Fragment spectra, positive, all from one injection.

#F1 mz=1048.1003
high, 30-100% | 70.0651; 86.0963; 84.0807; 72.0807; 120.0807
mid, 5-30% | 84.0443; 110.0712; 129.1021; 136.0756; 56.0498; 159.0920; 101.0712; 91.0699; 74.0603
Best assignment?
Fragments with one fitting formula: 159.0920 C10H11N2+, 110.0712 C5H8N3+, 101.0712 C4H9N2O+, 86.0963 C5H12N+, 84.0807 C5H10N+, 84.0443 C4H6NO+, 74.0603 C3H8NO+, 72.0807 C4H10N+, 70.0651 C4H8N+, 56.0498 C3H6N+. Often a marker: 110.0712 (histidine immonium), 86.0963 (leucine or isoleucine immonium), 84.0807 (lysine or pipecolate immonium); isomers are possible. No confident formula. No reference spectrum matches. Elutes at 5.4 min.

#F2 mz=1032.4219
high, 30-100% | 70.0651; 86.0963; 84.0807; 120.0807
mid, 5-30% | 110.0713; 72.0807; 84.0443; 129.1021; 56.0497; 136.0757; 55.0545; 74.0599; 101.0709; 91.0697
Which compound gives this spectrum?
Fragments with one fitting formula: 110.0713 C5H8N3+, 101.0709 C4H9N2O+, 86.0963 C5H12N+, 84.0807 C5H10N+, 84.0443 C4H6NO+, 74.0599 C3H8NO+, 72.0807 C4H10N+, 70.0651 C4H8N+, 56.0497 C3H6N+, 55.0545 C4H7+. Often a marker: 110.0713 (histidine immonium), 86.0963 (leucine or isoleucine immonium), 84.0807 (lysine or pipecolate immonium); isomers are possible. No confident formula. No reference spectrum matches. Elutes at 5.4 min.

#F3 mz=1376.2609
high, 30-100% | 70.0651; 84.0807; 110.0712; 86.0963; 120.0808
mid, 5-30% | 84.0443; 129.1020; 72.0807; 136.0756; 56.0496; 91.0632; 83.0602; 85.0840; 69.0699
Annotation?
Fragments with one fitting formula: 110.0712 C5H8N3+, 86.0963 C5H12N+, 84.0807 C5H10N+, 84.0443 C4H6NO+, 83.0602 C4H7N2+, 72.0807 C4H10N+, 70.0651 C4H8N+, 69.0699 C5H9+, 56.0496 C3H6N+. Often a marker: 110.0712 (histidine immonium), 86.0963 (leucine or isoleucine immonium), 84.0807 (lysine or pipecolate immonium); isomers are possible. No confident formula. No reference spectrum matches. Elutes at 5.4 min.

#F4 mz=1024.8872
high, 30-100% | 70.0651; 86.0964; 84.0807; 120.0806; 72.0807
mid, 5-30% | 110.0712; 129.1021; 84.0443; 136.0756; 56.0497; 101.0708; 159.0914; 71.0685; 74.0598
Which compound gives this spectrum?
Fragments with one fitting formula: 159.0914 C10H11N2+, 110.0712 C5H8N3+, 101.0708 C4H9N2O+, 86.0964 C5H12N+, 84.0807 C5H10N+, 84.0443 C4H6NO+, 74.0598 C3H8NO+, 72.0807 C4H10N+, 70.0651 C4H8N+, 56.0497 C3H6N+. Often a marker: 110.0712 (histidine immonium), 86.0964 (leucine or isoleucine immonium), 84.0807 (lysine or pipecolate immonium); isomers are possible. No confident formula. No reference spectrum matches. Elutes at 5.5 min.

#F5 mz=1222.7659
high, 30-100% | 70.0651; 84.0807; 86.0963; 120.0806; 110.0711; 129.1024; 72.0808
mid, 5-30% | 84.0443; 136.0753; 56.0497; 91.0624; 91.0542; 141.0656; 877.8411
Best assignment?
Fragments with one fitting formula: 141.0656 C6H9N2O2+, 110.0711 C5H8N3+, 91.0542 C7H7+, 86.0963 C5H12N+, 84.0807 C5H10N+, 84.0443 C4H6NO+, 72.0808 C4H10N+, 70.0651 C4H8N+, 56.0497 C3H6N+. Often a marker: 110.0711 (histidine immonium), 86.0963 (leucine or isoleucine immonium), 84.0807 (lysine or pipecolate immonium); isomers are possible. No confident formula. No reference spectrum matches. Elutes at 5.5 min.

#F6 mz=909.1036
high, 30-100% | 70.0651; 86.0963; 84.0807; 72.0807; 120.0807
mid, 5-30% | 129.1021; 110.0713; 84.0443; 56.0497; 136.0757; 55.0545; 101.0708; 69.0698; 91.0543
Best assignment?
Fragments with one fitting formula: 110.0713 C5H8N3+, 101.0708 C4H9N2O+, 91.0543 C7H7+, 86.0963 C5H12N+, 84.0807 C5H10N+, 84.0443 C4H6NO+, 72.0807 C4H10N+, 70.0651 C4H8N+, 69.0698 C5H9+, 56.0497 C3H6N+, 55.0545 C4H7+. Often a marker: 110.0713 (histidine immonium), 86.0963 (leucine or isoleucine immonium), 84.0807 (lysine or pipecolate immonium); isomers are possible. No confident formula. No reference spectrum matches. Elutes at 5.5 min.

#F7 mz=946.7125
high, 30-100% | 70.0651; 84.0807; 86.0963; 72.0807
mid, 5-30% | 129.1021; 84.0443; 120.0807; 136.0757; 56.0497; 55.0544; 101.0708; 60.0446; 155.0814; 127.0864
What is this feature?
Fragments with one fitting formula: 155.0814 C7H11N2O2+, 127.0864 C6H11N2O+, 101.0708 C4H9N2O+, 86.0963 C5H12N+, 84.0807 C5H10N+, 84.0443 C4H6NO+, 72.0807 C4H10N+, 70.0651 C4H8N+, 60.0446 C2H6NO+, 56.0497 C3H6N+, 55.0544 C4H7+. Often a marker: 86.0963 (leucine or isoleucine immonium), 84.0807 (lysine or pipecolate immonium), 84.0443 (glutamate or glutamine fragment); isomers are possible. No confident formula. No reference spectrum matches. Elutes at 5.5 min.

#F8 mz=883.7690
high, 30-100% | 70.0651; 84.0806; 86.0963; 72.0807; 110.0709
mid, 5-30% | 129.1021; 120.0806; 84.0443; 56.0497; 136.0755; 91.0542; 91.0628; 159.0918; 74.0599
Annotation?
Fragments with one fitting formula: 159.0918 C10H11N2+, 110.0709 C5H8N3+, 91.0542 C7H7+, 86.0963 C5H12N+, 84.0806 C5H10N+, 84.0443 C4H6NO+, 74.0599 C3H8NO+, 72.0807 C4H10N+, 70.0651 C4H8N+, 56.0497 C3H6N+. Often a marker: 110.0709 (histidine immonium), 91.0542 (benzyl or tropylium), 86.0963 (leucine or isoleucine immonium); isomers are possible. No confident formula. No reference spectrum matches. Elutes at 5.6 min.

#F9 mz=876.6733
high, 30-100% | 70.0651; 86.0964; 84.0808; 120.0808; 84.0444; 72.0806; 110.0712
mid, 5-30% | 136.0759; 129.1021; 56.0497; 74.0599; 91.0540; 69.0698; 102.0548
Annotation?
Fragments with one fitting formula: 110.0712 C5H8N3+, 102.0548 C4H8NO2+, 91.0540 C7H7+, 86.0964 C5H12N+, 84.0808 C5H10N+, 84.0444 C4H6NO+, 74.0599 C3H8NO+, 72.0806 C4H10N+, 70.0651 C4H8N+, 69.0698 C5H9+, 56.0497 C3H6N+. Often a marker: 110.0712 (histidine immonium), 86.0964 (leucine or isoleucine immonium), 84.0808 (lysine or pipecolate immonium); isomers are possible. No confident formula. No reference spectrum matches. Elutes at 5.6 min.

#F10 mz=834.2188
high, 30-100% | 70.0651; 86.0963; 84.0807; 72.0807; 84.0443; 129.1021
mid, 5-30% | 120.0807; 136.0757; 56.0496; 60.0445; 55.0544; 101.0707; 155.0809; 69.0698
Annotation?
Fragments with one fitting formula: 101.0707 C4H9N2O+, 86.0963 C5H12N+, 84.0807 C5H10N+, 84.0443 C4H6NO+, 72.0807 C4H10N+, 70.0651 C4H8N+, 69.0698 C5H9+, 60.0445 C2H6NO+, 56.0496 C3H6N+, 55.0544 C4H7+. Often a marker: 84.0807 (lysine or pipecolate immonium), 84.0443 (glutamate or glutamine fragment), 70.0651 (proline immonium); isomers are possible. No confident formula. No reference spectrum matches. Elutes at 5.6 min.

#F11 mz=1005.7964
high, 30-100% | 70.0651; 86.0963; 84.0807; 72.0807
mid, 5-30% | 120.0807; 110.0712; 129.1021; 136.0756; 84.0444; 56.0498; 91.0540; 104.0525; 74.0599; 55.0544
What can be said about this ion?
Fragments with one fitting formula: 110.0712 C5H8N3+, 91.0540 C7H7+, 86.0963 C5H12N+, 84.0807 C5H10N+, 84.0444 C4H6NO+, 74.0599 C3H8NO+, 72.0807 C4H10N+, 70.0651 C4H8N+, 56.0498 C3H6N+, 55.0544 C4H7+. Often a marker: 110.0712 (histidine immonium), 86.0963 (leucine or isoleucine immonium), 84.0807 (lysine or pipecolate immonium); isomers are possible. No confident formula. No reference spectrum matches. Elutes at 5.6 min.

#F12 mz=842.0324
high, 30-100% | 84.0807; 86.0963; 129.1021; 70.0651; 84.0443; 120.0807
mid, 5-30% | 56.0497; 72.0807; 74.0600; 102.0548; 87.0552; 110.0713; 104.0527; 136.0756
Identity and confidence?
Fragments with one fitting formula: 110.0713 C5H8N3+, 102.0548 C4H8NO2+, 87.0552 C3H7N2O+, 86.0963 C5H12N+, 84.0807 C5H10N+, 84.0443 C4H6NO+, 74.0600 C3H8NO+, 72.0807 C4H10N+, 70.0651 C4H8N+, 56.0497 C3H6N+. Often a marker: 86.0963 (leucine or isoleucine immonium), 84.0807 (lysine or pipecolate immonium), 84.0443 (glutamate or glutamine fragment); isomers are possible. No confident formula. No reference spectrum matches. Elutes at 5.6 min.

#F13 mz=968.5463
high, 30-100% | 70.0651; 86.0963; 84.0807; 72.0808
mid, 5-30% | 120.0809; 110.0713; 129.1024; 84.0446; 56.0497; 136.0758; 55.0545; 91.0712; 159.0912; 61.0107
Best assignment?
Fragments with one fitting formula: 159.0912 C10H11N2+, 110.0713 C5H8N3+, 86.0963 C5H12N+, 84.0807 C5H10N+, 84.0446 C4H6NO+, 72.0808 C4H10N+, 70.0651 C4H8N+, 56.0497 C3H6N+, 55.0545 C4H7+. Often a marker: 110.0713 (histidine immonium), 86.0963 (leucine or isoleucine immonium), 84.0807 (lysine or pipecolate immonium); isomers are possible. No confident formula. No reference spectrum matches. Elutes at 5.7 min.

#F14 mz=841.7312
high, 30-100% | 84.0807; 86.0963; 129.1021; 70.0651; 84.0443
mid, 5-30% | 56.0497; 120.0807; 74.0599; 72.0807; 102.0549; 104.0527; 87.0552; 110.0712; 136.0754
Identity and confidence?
Fragments with one fitting formula: 110.0712 C5H8N3+, 102.0549 C4H8NO2+, 87.0552 C3H7N2O+, 86.0963 C5H12N+, 84.0807 C5H10N+, 84.0443 C4H6NO+, 74.0599 C3H8NO+, 72.0807 C4H10N+, 70.0651 C4H8N+, 56.0497 C3H6N+. Often a marker: 86.0963 (leucine or isoleucine immonium), 84.0807 (lysine or pipecolate immonium), 84.0443 (glutamate or glutamine fragment); isomers are possible. No confident formula. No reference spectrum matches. Elutes at 5.7 min.

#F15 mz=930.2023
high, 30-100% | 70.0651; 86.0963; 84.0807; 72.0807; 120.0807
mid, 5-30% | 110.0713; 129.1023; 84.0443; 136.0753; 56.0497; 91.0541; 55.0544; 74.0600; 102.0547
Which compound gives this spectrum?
Fragments with one fitting formula: 110.0713 C5H8N3+, 102.0547 C4H8NO2+, 91.0541 C7H7+, 86.0963 C5H12N+, 84.0807 C5H10N+, 84.0443 C4H6NO+, 74.0600 C3H8NO+, 72.0807 C4H10N+, 70.0651 C4H8N+, 56.0497 C3H6N+, 55.0544 C4H7+. Often a marker: 110.0713 (histidine immonium), 86.0963 (leucine or isoleucine immonium), 84.0807 (lysine or pipecolate immonium); isomers are possible. No confident formula. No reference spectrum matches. Elutes at 5.7 min.

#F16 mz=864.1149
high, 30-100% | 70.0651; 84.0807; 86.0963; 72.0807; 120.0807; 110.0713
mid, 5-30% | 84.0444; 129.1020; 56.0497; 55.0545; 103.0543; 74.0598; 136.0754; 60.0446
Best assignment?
Fragments with one fitting formula: 110.0713 C5H8N3+, 103.0543 C8H7+, 86.0963 C5H12N+, 84.0807 C5H10N+, 84.0444 C4H6NO+, 74.0598 C3H8NO+, 72.0807 C4H10N+, 70.0651 C4H8N+, 60.0446 C2H6NO+, 56.0497 C3H6N+, 55.0545 C4H7+. Often a marker: 110.0713 (histidine immonium), 86.0963 (leucine or isoleucine immonium), 84.0807 (lysine or pipecolate immonium); isomers are possible. No confident formula. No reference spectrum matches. Elutes at 5.7 min.

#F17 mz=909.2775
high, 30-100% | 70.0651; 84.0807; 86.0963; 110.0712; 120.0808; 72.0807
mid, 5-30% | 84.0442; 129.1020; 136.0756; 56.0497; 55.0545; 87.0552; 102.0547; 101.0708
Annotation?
Fragments with one fitting formula: 110.0712 C5H8N3+, 102.0547 C4H8NO2+, 101.0708 C4H9N2O+, 87.0552 C3H7N2O+, 86.0963 C5H12N+, 84.0807 C5H10N+, 84.0442 C4H6NO+, 72.0807 C4H10N+, 70.0651 C4H8N+, 56.0497 C3H6N+, 55.0545 C4H7+. Often a marker: 110.0712 (histidine immonium), 86.0963 (leucine or isoleucine immonium), 84.0807 (lysine or pipecolate immonium); isomers are possible. No confident formula. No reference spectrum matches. Elutes at 5.7 min.

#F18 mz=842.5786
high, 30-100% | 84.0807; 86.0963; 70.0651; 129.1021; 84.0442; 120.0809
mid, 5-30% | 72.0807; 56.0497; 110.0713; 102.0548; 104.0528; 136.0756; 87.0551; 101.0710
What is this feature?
Fragments with one fitting formula: 110.0713 C5H8N3+, 102.0548 C4H8NO2+, 101.0710 C4H9N2O+, 87.0551 C3H7N2O+, 86.0963 C5H12N+, 84.0807 C5H10N+, 84.0442 C4H6NO+, 72.0807 C4H10N+, 70.0651 C4H8N+, 56.0497 C3H6N+. Often a marker: 110.0713 (histidine immonium), 86.0963 (leucine or isoleucine immonium), 84.0807 (lysine or pipecolate immonium); isomers are possible. No confident formula. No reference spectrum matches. Elutes at 5.7 min.

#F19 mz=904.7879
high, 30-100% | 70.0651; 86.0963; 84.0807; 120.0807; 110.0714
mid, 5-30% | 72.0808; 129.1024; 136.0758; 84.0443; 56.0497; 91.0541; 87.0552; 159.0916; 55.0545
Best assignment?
Fragments with one fitting formula: 159.0916 C10H11N2+, 110.0714 C5H8N3+, 91.0541 C7H7+, 87.0552 C3H7N2O+, 86.0963 C5H12N+, 84.0807 C5H10N+, 84.0443 C4H6NO+, 72.0808 C4H10N+, 70.0651 C4H8N+, 56.0497 C3H6N+, 55.0545 C4H7+. Often a marker: 110.0714 (histidine immonium), 86.0963 (leucine or isoleucine immonium), 84.0807 (lysine or pipecolate immonium); isomers are possible. No confident formula. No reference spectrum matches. Elutes at 5.7 min.

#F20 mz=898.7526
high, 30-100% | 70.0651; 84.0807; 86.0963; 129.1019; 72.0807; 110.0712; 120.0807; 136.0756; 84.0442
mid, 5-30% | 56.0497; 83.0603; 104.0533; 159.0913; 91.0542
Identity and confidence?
Fragments with one fitting formula: 159.0913 C10H11N2+, 110.0712 C5H8N3+, 91.0542 C7H7+, 86.0963 C5H12N+, 84.0807 C5H10N+, 84.0442 C4H6NO+, 83.0603 C4H7N2+, 72.0807 C4H10N+, 70.0651 C4H8N+, 56.0497 C3H6N+. Often a marker: 110.0712 (histidine immonium), 86.0963 (leucine or isoleucine immonium), 84.0807 (lysine or pipecolate immonium); isomers are possible. No confident formula. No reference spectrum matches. Elutes at 5.8 min.

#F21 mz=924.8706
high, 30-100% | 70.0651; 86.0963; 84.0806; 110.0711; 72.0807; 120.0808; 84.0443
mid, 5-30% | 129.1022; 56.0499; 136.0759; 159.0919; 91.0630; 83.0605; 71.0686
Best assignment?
Fragments with one fitting formula: 159.0919 C10H11N2+, 110.0711 C5H8N3+, 86.0963 C5H12N+, 84.0806 C5H10N+, 84.0443 C4H6NO+, 83.0605 C4H7N2+, 72.0807 C4H10N+, 70.0651 C4H8N+, 56.0499 C3H6N+. Often a marker: 110.0711 (histidine immonium), 86.0963 (leucine or isoleucine immonium), 84.0806 (lysine or pipecolate immonium); isomers are possible. No confident formula. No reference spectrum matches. Elutes at 5.9 min.

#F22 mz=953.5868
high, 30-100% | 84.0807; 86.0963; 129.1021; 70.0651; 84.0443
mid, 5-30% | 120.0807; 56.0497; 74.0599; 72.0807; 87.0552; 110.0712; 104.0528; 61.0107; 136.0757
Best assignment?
Fragments with one fitting formula: 110.0712 C5H8N3+, 87.0552 C3H7N2O+, 86.0963 C5H12N+, 84.0807 C5H10N+, 84.0443 C4H6NO+, 74.0599 C3H8NO+, 72.0807 C4H10N+, 70.0651 C4H8N+, 56.0497 C3H6N+. Often a marker: 86.0963 (leucine or isoleucine immonium), 84.0807 (lysine or pipecolate immonium), 84.0443 (glutamate or glutamine fragment); isomers are possible. No confident formula. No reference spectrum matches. Elutes at 6.0 min.

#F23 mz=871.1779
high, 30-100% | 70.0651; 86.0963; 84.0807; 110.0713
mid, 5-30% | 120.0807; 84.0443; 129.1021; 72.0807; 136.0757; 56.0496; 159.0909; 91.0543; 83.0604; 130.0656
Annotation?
Fragments with one fitting formula: 159.0909 C10H11N2+, 130.0656 C9H8N+, 110.0713 C5H8N3+, 91.0543 C7H7+, 86.0963 C5H12N+, 84.0807 C5H10N+, 84.0443 C4H6NO+, 83.0604 C4H7N2+, 72.0807 C4H10N+, 70.0651 C4H8N+, 56.0496 C3H6N+. Often a marker: 110.0713 (histidine immonium), 86.0963 (leucine or isoleucine immonium), 84.0807 (lysine or pipecolate immonium); isomers are possible. No confident formula. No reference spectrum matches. Elutes at 6.0 min.

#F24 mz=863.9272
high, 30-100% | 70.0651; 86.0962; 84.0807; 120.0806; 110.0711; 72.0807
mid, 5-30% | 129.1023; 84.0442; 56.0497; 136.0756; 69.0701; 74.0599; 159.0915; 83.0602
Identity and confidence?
Fragments with one fitting formula: 159.0915 C10H11N2+, 110.0711 C5H8N3+, 86.0962 C5H12N+, 84.0807 C5H10N+, 84.0442 C4H6NO+, 83.0602 C4H7N2+, 74.0599 C3H8NO+, 72.0807 C4H10N+, 70.0651 C4H8N+, 69.0701 C5H9+, 56.0497 C3H6N+. Often a marker: 110.0711 (histidine immonium), 86.0962 (leucine or isoleucine immonium), 84.0807 (lysine or pipecolate immonium); isomers are possible. No confident formula. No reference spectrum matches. Elutes at 6.1 min.

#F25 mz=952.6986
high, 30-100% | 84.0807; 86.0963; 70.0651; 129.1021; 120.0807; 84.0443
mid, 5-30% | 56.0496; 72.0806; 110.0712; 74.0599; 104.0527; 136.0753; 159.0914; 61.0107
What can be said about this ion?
Fragments with one fitting formula: 159.0914 C10H11N2+, 110.0712 C5H8N3+, 86.0963 C5H12N+, 84.0807 C5H10N+, 84.0443 C4H6NO+, 74.0599 C3H8NO+, 72.0806 C4H10N+, 70.0651 C4H8N+, 56.0496 C3H6N+. Often a marker: 110.0712 (histidine immonium), 86.0963 (leucine or isoleucine immonium), 84.0807 (lysine or pipecolate immonium); isomers are possible. No confident formula. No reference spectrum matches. Elutes at 6.2 min.

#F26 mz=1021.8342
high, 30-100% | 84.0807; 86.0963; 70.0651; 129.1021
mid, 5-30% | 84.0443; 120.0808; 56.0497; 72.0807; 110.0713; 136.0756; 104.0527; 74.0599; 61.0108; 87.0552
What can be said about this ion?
Fragments with one fitting formula: 110.0713 C5H8N3+, 87.0552 C3H7N2O+, 86.0963 C5H12N+, 84.0807 C5H10N+, 84.0443 C4H6NO+, 74.0599 C3H8NO+, 72.0807 C4H10N+, 70.0651 C4H8N+, 56.0497 C3H6N+. Often a marker: 110.0713 (histidine immonium), 86.0963 (leucine or isoleucine immonium), 84.0807 (lysine or pipecolate immonium); isomers are possible. No confident formula. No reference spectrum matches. Elutes at 6.3 min.

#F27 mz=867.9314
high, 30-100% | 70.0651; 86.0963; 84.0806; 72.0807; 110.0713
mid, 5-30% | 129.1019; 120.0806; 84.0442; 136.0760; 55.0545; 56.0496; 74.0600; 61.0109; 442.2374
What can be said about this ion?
Fragments with one fitting formula: 110.0713 C5H8N3+, 86.0963 C5H12N+, 84.0806 C5H10N+, 84.0442 C4H6NO+, 74.0600 C3H8NO+, 72.0807 C4H10N+, 70.0651 C4H8N+, 56.0496 C3H6N+, 55.0545 C4H7+. Often a marker: 110.0713 (histidine immonium), 86.0963 (leucine or isoleucine immonium), 84.0806 (lysine or pipecolate immonium); isomers are possible. No confident formula. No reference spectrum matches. Elutes at 6.3 min.

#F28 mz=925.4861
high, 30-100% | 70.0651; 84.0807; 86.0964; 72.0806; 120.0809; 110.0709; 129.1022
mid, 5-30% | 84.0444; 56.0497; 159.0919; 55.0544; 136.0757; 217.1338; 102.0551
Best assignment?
Fragments with one fitting formula: 159.0919 C10H11N2+, 110.0709 C5H8N3+, 102.0551 C4H8NO2+, 86.0964 C5H12N+, 84.0807 C5H10N+, 84.0444 C4H6NO+, 72.0806 C4H10N+, 70.0651 C4H8N+, 56.0497 C3H6N+, 55.0544 C4H7+. Often a marker: 110.0709 (histidine immonium), 86.0964 (leucine or isoleucine immonium), 84.0807 (lysine or pipecolate immonium); isomers are possible. No confident formula. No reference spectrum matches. Elutes at 6.6 min.

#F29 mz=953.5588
high, 30-100% | 84.0807 [C5H10N+]; 86.0963 [C5H12N+]; 129.1022; 70.0651 [C4H8N+]; 84.0443 [C4H6NO+]
mid, 5-30% | 56.0497 [C3H6N+]; 120.0809; 72.0808 [C4H10N+]; 74.0599 [C3H8NO+]; 136.0756; 87.0551 [C3H7N2O+]; 104.0526; 110.0714; 102.0549 [C4H8NO2+]
Identity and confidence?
Likely the lipid LPC 14:1 (C22H44NO7P, [2M+Na]+). Another ion of the same compound would help confirm this. Elutes at 6.9 min.

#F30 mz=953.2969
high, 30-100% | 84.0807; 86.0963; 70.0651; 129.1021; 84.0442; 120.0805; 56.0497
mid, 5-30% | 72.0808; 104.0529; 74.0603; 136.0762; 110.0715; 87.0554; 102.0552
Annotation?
Fragments with one fitting formula: 110.0715 C5H8N3+, 102.0552 C4H8NO2+, 87.0554 C3H7N2O+, 86.0963 C5H12N+, 84.0807 C5H10N+, 84.0442 C4H6NO+, 74.0603 C3H8NO+, 72.0808 C4H10N+, 70.0651 C4H8N+, 56.0497 C3H6N+. Often a marker: 110.0715 (histidine immonium), 86.0963 (leucine or isoleucine immonium), 84.0807 (lysine or pipecolate immonium); isomers are possible. No confident formula. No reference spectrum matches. Elutes at 7.0 min.

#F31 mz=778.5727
high, 30-100% | 637.5565 [C43H73O3+]; 71.0855 [C5H11+]; 57.0700 [C4H9+]; 85.1011 [C6H13+]
mid, 5-30% | 184.0734 [C5H15NO4P+]; 57.0337 [C3H5O+]; 387.2888 [C25H39O3+]; 79.0543 [C6H7+]; 392.2944 [C27H38NO+]; 81.0699 [C6H9+]; 576.3770; 86.0963 [C5H12N+]; 386.2713; 753.0323
Which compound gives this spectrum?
Tentative composition C45H81NO7P+. Likely class: Glycerophospholipids. Elutes at 9.1 min.

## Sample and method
Organism or sample type: Mus musculus
MS platform: Q Exactive
Sample metadata: material: liver; extract: 70% methanol
Study: BAAT knockout mouse metabolome
